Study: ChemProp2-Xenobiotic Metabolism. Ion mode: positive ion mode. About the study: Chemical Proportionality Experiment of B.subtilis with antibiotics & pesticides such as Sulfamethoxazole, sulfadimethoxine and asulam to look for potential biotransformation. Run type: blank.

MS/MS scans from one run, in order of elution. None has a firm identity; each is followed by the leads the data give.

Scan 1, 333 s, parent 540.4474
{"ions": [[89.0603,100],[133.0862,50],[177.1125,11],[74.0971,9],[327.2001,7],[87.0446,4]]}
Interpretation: Tentatively CCCCCCCCCCCCCCOCCOCCOCCOCCOCCOCCOCCO or a related isomer (C28H58O8, [M+NH4]+). Likely class: Organooxygen compounds. (p = 0.59).
Peak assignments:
87.0446 C4H7O2+
Possible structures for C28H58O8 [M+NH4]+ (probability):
CCCCCCCCCCCCCCOCCOCCOCCOCCOCCOCCOCCO: 0.59
not listed: 0.41

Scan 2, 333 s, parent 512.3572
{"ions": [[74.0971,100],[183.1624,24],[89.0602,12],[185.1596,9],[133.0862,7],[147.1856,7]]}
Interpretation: Fragments with one fitting formula: 133.0862 C6H13O3+, 89.0602 C4H9O2+.

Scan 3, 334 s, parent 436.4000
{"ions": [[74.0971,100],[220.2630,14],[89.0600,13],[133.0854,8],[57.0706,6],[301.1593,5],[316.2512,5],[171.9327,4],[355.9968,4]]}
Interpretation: Composition C24H54NO5+; not identified further. Likely class: Organooxygen compounds. A better scan would help confirm this. (p = 0.97).
Peak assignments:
57.0706 C4H9+

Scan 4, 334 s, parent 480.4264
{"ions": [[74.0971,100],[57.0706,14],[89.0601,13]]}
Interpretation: Tentative composition C26H58NO6+. Likely class: Organooxygen compounds. (p = 0.87).
Peak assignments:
57.0706 C4H9+

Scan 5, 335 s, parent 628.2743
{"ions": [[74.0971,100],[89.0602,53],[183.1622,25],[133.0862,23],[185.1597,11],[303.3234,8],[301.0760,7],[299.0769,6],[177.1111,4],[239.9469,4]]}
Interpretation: Fragments with one fitting formula: 133.0862 C6H13O3+, 89.0602 C4H9O2+.

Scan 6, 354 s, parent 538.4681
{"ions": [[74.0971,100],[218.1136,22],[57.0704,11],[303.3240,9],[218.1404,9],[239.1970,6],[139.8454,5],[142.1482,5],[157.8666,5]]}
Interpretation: Tentative composition C29H64NO7+. A better scan would help confirm this. (p = 0.79).
Peak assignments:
57.0704 C4H9+

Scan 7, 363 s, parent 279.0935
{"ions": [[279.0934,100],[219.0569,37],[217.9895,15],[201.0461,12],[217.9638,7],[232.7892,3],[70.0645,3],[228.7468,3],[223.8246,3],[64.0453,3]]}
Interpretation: Composition C18H16OP+; not identified further. A better scan would help confirm this.

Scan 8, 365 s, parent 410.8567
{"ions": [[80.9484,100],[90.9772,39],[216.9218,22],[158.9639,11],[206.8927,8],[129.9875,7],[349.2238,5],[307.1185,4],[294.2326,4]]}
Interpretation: Likely inorganic or metal-containing ion. (p = 0.80)

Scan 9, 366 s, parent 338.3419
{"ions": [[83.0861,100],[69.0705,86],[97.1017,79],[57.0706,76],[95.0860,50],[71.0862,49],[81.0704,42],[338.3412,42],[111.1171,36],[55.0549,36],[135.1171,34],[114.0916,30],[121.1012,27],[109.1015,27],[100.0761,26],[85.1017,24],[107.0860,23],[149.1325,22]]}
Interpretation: Likely formula C22H43NO ([M+H]+, ion C22H44NO+). Likely class: Fatty Acyls. (p = 0.94).
Peak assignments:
338.3412 C22H44NO+ (precursor)
149.1325 C11H17+
135.1171 C10H15+
121.1012 C9H13+
114.0916 C6H12NO+
111.1171 C8H15+
109.1015 C8H13+
107.0860 C8H11+
100.0761 C5H10NO+
97.1017 C7H13+
95.0860 C7H11+
85.1017 C6H13+
83.0861 C6H11+
81.0704 C6H9+
71.0862 C5H11+
69.0705 C5H9+
57.0706 C4H9+
55.0549 C4H7+

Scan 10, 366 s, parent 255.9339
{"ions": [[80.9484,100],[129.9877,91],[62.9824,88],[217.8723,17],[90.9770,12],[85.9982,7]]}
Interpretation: Likely inorganic or metal-containing ion. (p = 0.80)

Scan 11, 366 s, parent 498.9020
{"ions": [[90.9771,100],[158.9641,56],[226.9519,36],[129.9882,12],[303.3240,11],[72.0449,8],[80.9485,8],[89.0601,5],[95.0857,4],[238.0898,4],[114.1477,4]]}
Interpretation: Probably not a sample metabolite as such: salt cluster ion, C7H3O10F6Na6+. (p = 0.96)

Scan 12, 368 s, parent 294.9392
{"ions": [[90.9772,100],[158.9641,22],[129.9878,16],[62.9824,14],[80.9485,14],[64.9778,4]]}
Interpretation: Likely inorganic or metal-containing ion. (p = 0.80)

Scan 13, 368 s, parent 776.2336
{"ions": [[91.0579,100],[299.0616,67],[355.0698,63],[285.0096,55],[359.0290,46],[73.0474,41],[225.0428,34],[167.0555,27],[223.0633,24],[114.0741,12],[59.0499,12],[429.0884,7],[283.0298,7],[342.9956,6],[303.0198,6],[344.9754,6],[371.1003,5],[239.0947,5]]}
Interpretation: Likely siloxane background ion. (p = 0.95)

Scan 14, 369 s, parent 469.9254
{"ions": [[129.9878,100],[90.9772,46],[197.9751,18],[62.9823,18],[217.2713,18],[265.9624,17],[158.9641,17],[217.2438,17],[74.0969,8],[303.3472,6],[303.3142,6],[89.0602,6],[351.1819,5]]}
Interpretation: Likely inorganic or metal-containing ion. (p = 0.80)

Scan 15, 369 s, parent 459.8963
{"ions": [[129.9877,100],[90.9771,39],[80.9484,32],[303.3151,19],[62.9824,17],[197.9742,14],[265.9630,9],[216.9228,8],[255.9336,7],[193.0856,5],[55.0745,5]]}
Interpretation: Likely inorganic or metal-containing ion. (p = 0.80)

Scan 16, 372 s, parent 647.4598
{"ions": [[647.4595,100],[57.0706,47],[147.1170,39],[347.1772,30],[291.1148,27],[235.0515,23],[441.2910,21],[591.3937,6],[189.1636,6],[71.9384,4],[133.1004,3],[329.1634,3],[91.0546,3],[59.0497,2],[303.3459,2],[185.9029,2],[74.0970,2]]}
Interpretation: [M+H]+ of C42H63O3P; best candidate, uncertain: Irgafos 168, CC(C)(C)c1ccc(OP(Oc2ccc(C(C)(C)C)cc2C(C)(C)C)Oc2ccc(C(C)(C)C)cc2C(C)(C)C)c(C(C)(C)C)c1. Likely class: Benzene and substituted derivatives. (p = 0.50).
Peak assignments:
647.4595 C42H64O3P+ (precursor)
347.1772 C20H28O3P+
291.1148 C16H20O3P+
235.0515 C12H12O3P+
189.1636 C14H21+
147.1170 C11H15+
91.0546 C7H7+
57.0706 C4H9+
Possible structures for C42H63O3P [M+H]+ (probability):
Irgafos 168, CC(C)(C)c1ccc(OP(Oc2ccc(C(C)(C)C)cc2C(C)(C)C)Oc2ccc(C(C)(C)C)cc2C(C)(C)C)c(C(C)(C)C)c1: 0.50
tris(3,5-ditert-butylphenyl) phosphite, CC(C)(C)c1cc(OP(Oc2cc(C(C)(C)C)cc(C(C)(C)C)c2)Oc2cc(C(C)(C)C)cc(C(C)(C)C)c2)cc(C(C)(C)C)c1: 0.07
not listed: 0.43

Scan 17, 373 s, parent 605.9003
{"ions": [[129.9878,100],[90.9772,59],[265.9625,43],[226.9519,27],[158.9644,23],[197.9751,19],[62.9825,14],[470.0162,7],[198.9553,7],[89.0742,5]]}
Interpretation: Likely inorganic or metal-containing ion. (p = 0.80)

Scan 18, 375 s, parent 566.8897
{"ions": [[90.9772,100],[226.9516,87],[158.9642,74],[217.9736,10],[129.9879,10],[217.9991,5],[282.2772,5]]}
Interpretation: Likely inorganic or metal-containing ion. (p = 0.80)

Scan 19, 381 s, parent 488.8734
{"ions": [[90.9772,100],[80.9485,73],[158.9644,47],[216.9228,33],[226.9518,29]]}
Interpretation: Likely inorganic or metal-containing ion. (p = 0.80)

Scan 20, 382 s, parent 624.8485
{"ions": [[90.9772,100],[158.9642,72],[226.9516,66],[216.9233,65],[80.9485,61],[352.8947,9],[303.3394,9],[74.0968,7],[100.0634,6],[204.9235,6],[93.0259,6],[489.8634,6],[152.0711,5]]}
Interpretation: Likely inorganic or metal-containing ion. (p = 0.80)

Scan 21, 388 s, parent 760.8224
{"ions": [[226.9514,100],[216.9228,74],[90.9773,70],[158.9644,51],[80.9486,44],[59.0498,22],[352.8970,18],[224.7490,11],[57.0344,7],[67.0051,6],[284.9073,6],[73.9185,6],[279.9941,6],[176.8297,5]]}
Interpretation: Probably not a sample metabolite as such: salt cluster ion, C10H10O20ClNa12+. (p = 0.74)

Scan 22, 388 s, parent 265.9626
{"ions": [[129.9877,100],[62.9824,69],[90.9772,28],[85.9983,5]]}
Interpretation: Likely inorganic or metal-containing ion. (p = 0.80)

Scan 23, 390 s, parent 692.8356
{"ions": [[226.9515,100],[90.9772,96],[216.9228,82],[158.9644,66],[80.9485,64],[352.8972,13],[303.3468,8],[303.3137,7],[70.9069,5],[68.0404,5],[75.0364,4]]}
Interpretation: Likely inorganic or metal-containing ion. (p = 0.80)

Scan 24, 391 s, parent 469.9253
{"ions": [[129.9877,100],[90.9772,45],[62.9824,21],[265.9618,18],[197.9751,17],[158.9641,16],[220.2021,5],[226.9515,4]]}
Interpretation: Likely inorganic or metal-containing ion. (p = 0.80)

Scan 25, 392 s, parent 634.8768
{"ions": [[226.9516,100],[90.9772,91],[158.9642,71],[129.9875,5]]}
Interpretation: Likely inorganic or metal-containing ion. (p = 0.80)
